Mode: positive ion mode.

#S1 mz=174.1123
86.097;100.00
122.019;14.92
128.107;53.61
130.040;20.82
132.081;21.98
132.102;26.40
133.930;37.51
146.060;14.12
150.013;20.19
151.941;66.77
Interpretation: C8H16NO3+; most likely C8H15NO3 as [M+H]+. No structure assigned. RT = 440 s

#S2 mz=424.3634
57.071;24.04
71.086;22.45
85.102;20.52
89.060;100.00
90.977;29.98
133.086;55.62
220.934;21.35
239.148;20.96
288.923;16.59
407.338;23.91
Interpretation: [M+NH4]+ of C22H46O6; a weak lead is Laureth-5, CCCCCCCCCCCCOCCOCCOCCOCCOCCO or something close to it. Likely class: Organooxygen compounds. Confidence 0.66. RT = 440 s.
Possible structures for C22H46O6 [M+NH4]+ (probability): Laureth-5, CCCCCCCCCCCCOCCOCCOCCOCCOCCO: 0.66; CCCCCC(C)CCCCCOCCOCCOCCOCCOCCO: 0.07; CCCCCCCCC(C)CCOCCOCCOCCOCCOCCO: 0.06; CCCCCCC(C)CCCCOCCOCCOCCOCCOCCO: 0.03; not listed: 0.18
Annotated peaks: m/z 407.338 C22H47O6+ (NH3 lost); m/z 239.148 C10H23O6+ (C12H27N lost); m/z 85.102 C6H13+; m/z 71.086 C5H11+; m/z 57.071 C4H9+

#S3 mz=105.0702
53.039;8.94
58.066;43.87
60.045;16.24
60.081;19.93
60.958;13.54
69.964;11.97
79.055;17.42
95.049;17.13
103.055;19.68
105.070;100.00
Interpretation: Small ions: 103.055 C8H7+, 79.055 C6H7+, 53.039 C4H5+. RT = 444 s

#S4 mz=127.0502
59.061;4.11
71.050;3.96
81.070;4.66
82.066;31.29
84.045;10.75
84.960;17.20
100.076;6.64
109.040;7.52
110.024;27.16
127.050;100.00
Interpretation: Ion formula C5H7N2O2+; adduct and structure open. RT = 446 s

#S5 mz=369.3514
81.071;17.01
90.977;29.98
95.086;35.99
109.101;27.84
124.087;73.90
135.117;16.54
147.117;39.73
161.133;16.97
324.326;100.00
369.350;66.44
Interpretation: Tentative composition C27H45+. RT = 447 s

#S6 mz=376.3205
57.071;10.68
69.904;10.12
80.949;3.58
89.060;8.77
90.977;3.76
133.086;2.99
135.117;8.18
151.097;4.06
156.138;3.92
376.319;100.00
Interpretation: Small ions: 156.138 C9H18NO+, 135.117 C10H15+, 133.086 C6H13O3+, 89.060 C4H9O2+, 57.071 C4H9+. Often a marker: 133.086 (polyethylene glycol unit), 89.060 (polyethylene glycol unit); isomers are possible. RT = 449 s

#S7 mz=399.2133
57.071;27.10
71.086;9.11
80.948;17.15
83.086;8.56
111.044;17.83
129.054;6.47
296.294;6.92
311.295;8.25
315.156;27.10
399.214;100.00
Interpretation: Tentative composition C22H32NaO5+. Another ion of the same compound would help confirm this. Confidence 0.81. RT = 450 s.
Annotated peaks: m/z 399.214 C22H32NaO5+ precursor; m/z 315.156 C17H24NaO4+ (C5H8O lost); m/z 129.054 C6H9O3+; m/z 111.044 C6H7O2+; m/z 83.086 C6H11+; m/z 71.086 C5H11+; m/z 57.071 C4H9+

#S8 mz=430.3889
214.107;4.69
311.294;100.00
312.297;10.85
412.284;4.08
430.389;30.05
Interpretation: [M]+ of C25H52NO4; a weak lead is bis(2-hydroxyethyl)-methyl-(2-octadecanoyloxyethyl)azanium, CCCCCCCCCCCCCCCCCC(=O)OCC[N+](C)(CCO)CCO or something close to it. Confidence 0.61. RT = 450 s.
Possible structures (probability): bis(2-hydroxyethyl)-methyl-(2-octadecanoyloxyethyl)azanium, CCCCCCCCCCCCCCCCCC(=O)OCC[N+](C)(CCO)CCO as [M]+: 0.61; 2-(2-prop-2-enoxyethoxy)ethyl octadecanoate, C=CCOCCOCCOC(=O)CCCCCCCCCCCCCCCCC as [M+NH4]+: 0.04; 2-[2-[2-(methylamino)ethoxy]ethoxy]ethyl octadecanoate, CCCCCCCCCCCCCCCCCC(=O)OCCOCCOCCNC as [M+H]+: 0.03; not listed: 0.32
Annotated peaks: m/z 430.389 C25H52NO4+ precursor; m/z 311.294 C20H39O2+ (C5H13NO2 lost)

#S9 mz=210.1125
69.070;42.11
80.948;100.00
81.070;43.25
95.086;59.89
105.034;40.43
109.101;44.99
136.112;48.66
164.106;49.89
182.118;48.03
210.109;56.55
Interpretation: C11H16NO3+; most likely C11H15NO3 as [M+H]+. No structure assigned. Confidence 0.80. RT = 451 s.
Annotated peaks: m/z 182.118 C10H16NO2+ (CO lost); m/z 164.106 C10H14NO+ (CH2O2 lost); m/z 136.112 C9H14N+ (C2H2O3 lost); m/z 109.101 C8H13+ (C3H3NO3 lost); m/z 105.034 C7H5O+ (C4H11NO2 lost); m/z 95.086 C7H11+ (C4H5NO3 lost); m/z 81.070 C6H9+ (C5H7NO3 lost); m/z 69.070 C5H9+ (C6H7NO3 lost)

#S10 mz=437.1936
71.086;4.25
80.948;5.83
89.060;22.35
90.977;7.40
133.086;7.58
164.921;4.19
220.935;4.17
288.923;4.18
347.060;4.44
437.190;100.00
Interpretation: Small ions: 89.060 C4H9O2+, 71.086 C5H11+. Often a marker: 89.060 (polyethylene glycol unit); isomers are possible. RT = 454 s

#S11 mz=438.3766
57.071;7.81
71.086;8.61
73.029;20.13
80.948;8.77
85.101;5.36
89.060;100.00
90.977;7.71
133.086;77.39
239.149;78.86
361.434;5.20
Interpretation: C23H52NO6+; most likely C23H48O6 as [M+NH4]+. No structure assigned. Likely class: Organooxygen compounds. Confidence 0.87. RT = 454 s.
Possible structures for C23H48O6 [M+NH4]+ (probability): 2-[2-[2-[2-(2-tridecoxyethoxy)ethoxy]ethoxy]ethoxy]ethanol, CCCCCCCCCCCCCOCCOCCOCCOCCOCCO: 0.13; CCCCCCCCCCCC(C)OCCOCCOCCOCCOCCO (in silico): 0.08; CCCCCCCC(CCCCC)OCCOCCOCCOCCOCCO: 0.03; not listed: 0.76
Annotated peaks: m/z 239.149 C10H23O6+ (C13H29N lost); m/z 85.101 C6H13+; m/z 73.029 C3H5O2+; m/z 71.086 C5H11+; m/z 57.071 C4H9+

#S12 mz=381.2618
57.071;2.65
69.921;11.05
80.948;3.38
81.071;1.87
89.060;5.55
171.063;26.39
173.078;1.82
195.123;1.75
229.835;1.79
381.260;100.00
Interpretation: Tentative composition C20H38NaO5+. This scan alone may not settle the call. Confidence 0.50. RT = 455 s.
Annotated peaks: m/z 381.260 C20H38NaO5+ precursor; m/z 195.123 C8H19O5+ (C12H19Na lost); m/z 173.078 C6H14NaO4+; m/z 171.063 C6H12NaO4+; m/z 81.071 C6H9+; m/z 57.071 C4H9+

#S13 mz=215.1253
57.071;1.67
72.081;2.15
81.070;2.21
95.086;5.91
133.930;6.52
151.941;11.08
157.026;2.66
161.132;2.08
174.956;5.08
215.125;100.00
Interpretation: Tentative composition C9H20NaO4+. This spectrum alone may not be enough to confirm it. RT = 456 s

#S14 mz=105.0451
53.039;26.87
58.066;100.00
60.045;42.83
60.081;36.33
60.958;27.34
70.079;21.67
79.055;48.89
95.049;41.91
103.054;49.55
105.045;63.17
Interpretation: Small ions: 53.039 C4H5+. RT = 457 s

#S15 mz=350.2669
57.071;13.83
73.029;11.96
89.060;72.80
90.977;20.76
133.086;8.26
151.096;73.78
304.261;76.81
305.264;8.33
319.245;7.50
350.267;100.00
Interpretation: Tentative composition C19H37NNaO3+. Confidence 0.66. RT = 457 s.
Annotated peaks: m/z 350.267 C19H37NNaO3+ precursor; m/z 304.261 C18H35NNaO+ (CH2O2 lost); m/z 73.029 C3H5O2+; m/z 57.071 C4H9+

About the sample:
MS platform: Q Exactive
Sample: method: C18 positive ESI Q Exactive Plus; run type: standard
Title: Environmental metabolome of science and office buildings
